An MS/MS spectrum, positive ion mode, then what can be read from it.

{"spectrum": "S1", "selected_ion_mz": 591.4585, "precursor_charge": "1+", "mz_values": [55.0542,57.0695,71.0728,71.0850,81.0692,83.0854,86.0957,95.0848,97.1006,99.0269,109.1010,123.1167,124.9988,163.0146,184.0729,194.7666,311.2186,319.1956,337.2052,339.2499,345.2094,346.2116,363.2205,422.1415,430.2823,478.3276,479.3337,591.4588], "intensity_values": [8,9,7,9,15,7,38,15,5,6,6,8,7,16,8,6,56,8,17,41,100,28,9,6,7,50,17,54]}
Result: By mass alone: 109.1010 C8H13+, 95.0848 C7H11+, 86.0957 C5H12N+, 83.0854 C6H11+, 81.0692 C6H9+, 71.0850 C5H11+, 57.0695 C4H9+, 55.0542 C4H7+. No formula scored well. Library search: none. Retention 14.2 min.

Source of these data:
Organism: Homo sapiens
Mass spectrometer: Orbitrap Fusion Lumos
Extract: cold ethanol protein precipitation
Method: C18 HSS T3, positive mode
Material: plasma (NIST RM 8231 suite)
Group: suite 3 material C
Data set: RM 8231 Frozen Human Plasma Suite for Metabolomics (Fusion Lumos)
